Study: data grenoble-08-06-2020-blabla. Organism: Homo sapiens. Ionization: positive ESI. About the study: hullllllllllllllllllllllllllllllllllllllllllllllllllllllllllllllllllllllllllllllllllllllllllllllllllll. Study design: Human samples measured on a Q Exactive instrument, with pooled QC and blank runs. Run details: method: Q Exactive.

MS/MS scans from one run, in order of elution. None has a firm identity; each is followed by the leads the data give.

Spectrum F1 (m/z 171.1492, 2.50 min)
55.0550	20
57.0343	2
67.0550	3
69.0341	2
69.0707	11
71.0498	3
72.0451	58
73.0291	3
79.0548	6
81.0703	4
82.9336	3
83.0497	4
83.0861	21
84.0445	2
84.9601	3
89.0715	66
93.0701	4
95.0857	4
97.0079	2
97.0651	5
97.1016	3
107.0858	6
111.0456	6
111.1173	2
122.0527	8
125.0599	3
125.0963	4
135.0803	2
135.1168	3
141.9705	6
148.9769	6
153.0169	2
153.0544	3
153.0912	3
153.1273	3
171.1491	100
Tentatively 3-Cyclohexyl-1,1-dimethylurea, CN(C)C(=O)NC1CCCCC1 (C9H18N2O, [M+H]+).
Peak formulas, by exact mass: 55.0550 C4H7+; 67.0550 C5H7+; 69.0707 C5H9+; 71.0498 C4H7O+; 72.0451 C3H6NO+ loss of C6H13N; 79.0548 C6H7+ loss of C3H12N2O; 81.0703 C6H9+ loss of C3H10N2O; 83.0497 C5H7O+ loss of C4H12N2; 83.0861 C6H11+ loss of C3H8N2O; 89.0715 C3H9N2O+ loss of C6H10; 93.0701 C7H9+ loss of C2H10N2O; 95.0857 C7H11+ loss of C2H8N2O; 97.0651 C6H9O+ loss of C3H10N2; 97.1016 C7H13+ loss of C2H6N2O; 107.0858 C8H11+ loss of CH8N2O; 125.0963 C8H13O+ loss of CH6N2; 171.1491 C9H19N2O+ precursor
Candidates for C9H18N2O [M+H]+, with the chance of each: 0.60 3-Cyclohexyl-1,1-dimethylurea, CN(C)C(=O)NC1CCCCC1; 0.40 other

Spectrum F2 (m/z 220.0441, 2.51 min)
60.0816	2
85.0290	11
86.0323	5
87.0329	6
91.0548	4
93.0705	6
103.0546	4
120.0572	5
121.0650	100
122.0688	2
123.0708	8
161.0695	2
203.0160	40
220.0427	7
Ion formula C6H7N5NaO3+; adduct and structure open. This ion alone may not settle the call. Some main peaks are unassigned, so the spectrum may be mixed.

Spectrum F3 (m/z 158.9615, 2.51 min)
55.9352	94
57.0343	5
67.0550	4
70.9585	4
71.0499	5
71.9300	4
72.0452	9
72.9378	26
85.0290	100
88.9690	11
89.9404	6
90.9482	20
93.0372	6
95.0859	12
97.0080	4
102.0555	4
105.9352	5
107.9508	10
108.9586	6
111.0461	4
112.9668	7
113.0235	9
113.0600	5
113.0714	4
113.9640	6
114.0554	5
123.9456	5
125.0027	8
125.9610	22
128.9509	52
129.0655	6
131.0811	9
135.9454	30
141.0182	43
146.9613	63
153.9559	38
Reads as inorganic or metal-containing ion.
